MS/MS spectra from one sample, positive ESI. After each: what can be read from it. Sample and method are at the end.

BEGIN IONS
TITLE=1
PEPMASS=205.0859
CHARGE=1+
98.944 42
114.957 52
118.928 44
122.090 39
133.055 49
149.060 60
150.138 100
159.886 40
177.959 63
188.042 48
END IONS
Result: Ion formula probably C12H13O3+. Some main peaks are unassigned, so the spectrum may be mixed. Observed at 2796 s.

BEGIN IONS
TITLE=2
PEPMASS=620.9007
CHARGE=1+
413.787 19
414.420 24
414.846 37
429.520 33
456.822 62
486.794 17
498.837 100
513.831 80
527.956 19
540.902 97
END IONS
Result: Reads as inorganic or metal-containing ion. Observed at 2798 s.

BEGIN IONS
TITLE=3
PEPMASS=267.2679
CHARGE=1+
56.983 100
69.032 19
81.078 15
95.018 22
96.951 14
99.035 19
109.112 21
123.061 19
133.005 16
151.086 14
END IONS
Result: Unknown. Observed at 2799 s.

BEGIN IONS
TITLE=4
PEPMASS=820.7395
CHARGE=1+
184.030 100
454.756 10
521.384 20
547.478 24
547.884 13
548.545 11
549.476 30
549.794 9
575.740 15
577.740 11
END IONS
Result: Ion formula probably C51H98NO6+. Observed at 2796 s.

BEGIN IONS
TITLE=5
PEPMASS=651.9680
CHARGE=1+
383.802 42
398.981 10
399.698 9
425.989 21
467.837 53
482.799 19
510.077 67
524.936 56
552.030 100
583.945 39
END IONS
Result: Reads as inorganic or metal-containing ion. Observed at 2795 s.

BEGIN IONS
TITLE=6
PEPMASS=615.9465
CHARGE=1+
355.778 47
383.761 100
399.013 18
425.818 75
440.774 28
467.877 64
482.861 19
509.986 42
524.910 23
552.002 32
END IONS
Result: Reads as inorganic or metal-containing ion. Observed at 2796 s.

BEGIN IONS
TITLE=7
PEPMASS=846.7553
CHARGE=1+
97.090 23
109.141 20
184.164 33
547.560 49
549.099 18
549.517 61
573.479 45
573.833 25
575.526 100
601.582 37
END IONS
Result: Ion formula probably C53H100NO6+. Observed at 2796 s.

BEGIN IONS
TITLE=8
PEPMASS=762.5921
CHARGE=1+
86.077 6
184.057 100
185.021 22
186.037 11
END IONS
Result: Ion formula probably C42H83NO8P+. What was isolated is the M+2 isotope of that ion. Observed at 2796 s.

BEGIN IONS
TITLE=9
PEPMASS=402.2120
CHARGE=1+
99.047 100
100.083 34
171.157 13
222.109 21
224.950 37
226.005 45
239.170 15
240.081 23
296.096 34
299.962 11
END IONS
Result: Ion formula probably C19H32NO8+. Some main peaks are unassigned, so the spectrum may be mixed. Observed at 2795 s.

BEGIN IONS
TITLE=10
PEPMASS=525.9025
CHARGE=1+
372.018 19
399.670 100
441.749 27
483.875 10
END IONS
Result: Reads as inorganic or metal-containing ion. Observed at 2797 s.

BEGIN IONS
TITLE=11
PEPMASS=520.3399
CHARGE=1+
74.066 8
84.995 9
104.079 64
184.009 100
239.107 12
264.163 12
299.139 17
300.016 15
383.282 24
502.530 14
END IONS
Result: Ion formula probably C26H51NO7P+. A better scan would help confirm this. Observed at 2797 s.

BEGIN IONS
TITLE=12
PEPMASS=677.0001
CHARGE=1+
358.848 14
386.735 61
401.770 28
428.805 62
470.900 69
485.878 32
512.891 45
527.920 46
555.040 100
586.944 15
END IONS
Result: Reads as inorganic or metal-containing ion. Observed at 2795 s.

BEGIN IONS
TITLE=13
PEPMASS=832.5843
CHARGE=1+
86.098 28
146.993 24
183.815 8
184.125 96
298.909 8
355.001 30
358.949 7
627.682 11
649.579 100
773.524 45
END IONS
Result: Probably PC 40:7, C48H82NO8P, as [M+H]+. A better scan would help confirm this. Observed at 2797 s.
Annotated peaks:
649.579 C44H75NO2+•

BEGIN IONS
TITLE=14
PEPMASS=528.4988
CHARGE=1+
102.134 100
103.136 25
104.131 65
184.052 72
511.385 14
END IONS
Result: Ion formula probably C32H66NO4+. Some main peaks are unassigned, so the spectrum may be mixed. Observed at 2795 s.

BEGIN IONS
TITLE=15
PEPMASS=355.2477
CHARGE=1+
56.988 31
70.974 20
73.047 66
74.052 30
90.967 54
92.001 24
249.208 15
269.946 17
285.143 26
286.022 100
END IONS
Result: Reads as siloxane background ion. A better scan would help confirm this. Observed at 2797 s.

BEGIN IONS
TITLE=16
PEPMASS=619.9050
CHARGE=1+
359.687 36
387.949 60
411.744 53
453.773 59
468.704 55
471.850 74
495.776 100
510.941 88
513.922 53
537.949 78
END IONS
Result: Reads as inorganic or metal-containing ion. Observed at 2797 s.

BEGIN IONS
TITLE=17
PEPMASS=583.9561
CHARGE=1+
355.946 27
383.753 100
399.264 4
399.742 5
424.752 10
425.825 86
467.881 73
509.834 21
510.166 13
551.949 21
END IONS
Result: Reads as inorganic or metal-containing ion. Observed at 2798 s.

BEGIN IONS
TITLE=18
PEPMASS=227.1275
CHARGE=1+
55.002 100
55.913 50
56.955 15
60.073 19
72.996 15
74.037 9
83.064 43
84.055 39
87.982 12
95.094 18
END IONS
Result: The ion is C12H19O4+. A better scan would help confirm this. Some main peaks are unassigned, so the spectrum may be mixed. Observed at 2799 s.

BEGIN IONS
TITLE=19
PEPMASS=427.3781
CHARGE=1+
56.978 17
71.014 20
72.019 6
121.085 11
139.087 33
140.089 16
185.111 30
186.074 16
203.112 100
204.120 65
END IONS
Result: Ion formula probably C26H51O4+. Some main peaks are unassigned, so the spectrum may be mixed. Observed at 2796 s.

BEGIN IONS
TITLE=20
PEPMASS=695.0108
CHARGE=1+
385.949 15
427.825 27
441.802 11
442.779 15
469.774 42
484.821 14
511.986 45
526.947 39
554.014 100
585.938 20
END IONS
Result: Reads as inorganic or metal-containing ion. Observed at 2795 s.

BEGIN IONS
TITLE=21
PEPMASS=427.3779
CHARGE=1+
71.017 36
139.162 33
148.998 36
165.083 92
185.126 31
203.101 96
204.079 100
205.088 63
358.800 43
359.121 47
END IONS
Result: The ion is C26H51O4+. A better scan would help confirm this. Some main peaks are unassigned, so the spectrum may be mixed. Observed at 2798 s.

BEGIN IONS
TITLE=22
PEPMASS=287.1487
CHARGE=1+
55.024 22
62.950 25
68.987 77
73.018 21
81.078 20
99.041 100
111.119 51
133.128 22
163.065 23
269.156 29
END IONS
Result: Not annotated. Observed at 2797 s.

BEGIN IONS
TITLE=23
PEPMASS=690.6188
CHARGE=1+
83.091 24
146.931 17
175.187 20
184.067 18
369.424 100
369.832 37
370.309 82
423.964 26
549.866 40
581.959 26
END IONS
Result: Ion formula probably C47H80NO2+. A better scan would help confirm this. Some main peaks are unassigned, so the spectrum may be mixed. Observed at 2797 s.

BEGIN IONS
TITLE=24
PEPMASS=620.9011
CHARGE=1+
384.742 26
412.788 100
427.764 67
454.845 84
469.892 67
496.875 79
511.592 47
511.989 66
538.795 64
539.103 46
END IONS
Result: Reads as inorganic or metal-containing ion. Observed at 2796 s.

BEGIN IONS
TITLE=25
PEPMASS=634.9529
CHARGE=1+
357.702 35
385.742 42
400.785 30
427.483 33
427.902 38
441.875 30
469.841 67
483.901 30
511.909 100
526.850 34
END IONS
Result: Reads as inorganic or metal-containing ion. Observed at 2799 s.

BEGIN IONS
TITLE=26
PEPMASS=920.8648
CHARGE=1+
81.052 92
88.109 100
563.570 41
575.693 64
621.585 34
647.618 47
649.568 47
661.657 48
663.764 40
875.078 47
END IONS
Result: Ion formula probably C58H114NO6+. Some main peaks are unassigned, so the spectrum may be mixed. Observed at 2797 s.

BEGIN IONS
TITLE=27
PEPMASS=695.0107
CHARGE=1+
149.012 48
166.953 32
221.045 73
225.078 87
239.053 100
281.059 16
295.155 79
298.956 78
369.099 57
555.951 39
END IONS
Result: Reads as inorganic or metal-containing ion. A better scan would help confirm this. Observed at 2797 s.

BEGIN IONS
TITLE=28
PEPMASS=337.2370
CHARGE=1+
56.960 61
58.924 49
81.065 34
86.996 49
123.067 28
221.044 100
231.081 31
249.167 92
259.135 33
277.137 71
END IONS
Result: Ion formula probably C20H33O4+. Some main peaks are unassigned, so the spectrum may be mixed. Observed at 2798 s.

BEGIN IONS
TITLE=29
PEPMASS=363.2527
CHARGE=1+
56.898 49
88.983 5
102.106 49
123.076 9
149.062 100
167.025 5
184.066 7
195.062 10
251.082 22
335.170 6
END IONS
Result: Ion formula probably C22H35O4+. Some main peaks are unassigned, so the spectrum may be mixed. Observed at 2798 s.

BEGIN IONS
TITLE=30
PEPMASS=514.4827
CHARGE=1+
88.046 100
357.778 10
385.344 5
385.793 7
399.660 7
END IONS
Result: Ion formula probably C31H64NO4+. A better scan would help confirm this. Some main peaks are unassigned, so the spectrum may be mixed. Observed at 2798 s.

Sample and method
Organism or sample type: Homo sapiens
Acquired on: Orbitrap Eclipse
Material: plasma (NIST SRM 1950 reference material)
Method: MS/MS in quadrupole linear ion trap
Title: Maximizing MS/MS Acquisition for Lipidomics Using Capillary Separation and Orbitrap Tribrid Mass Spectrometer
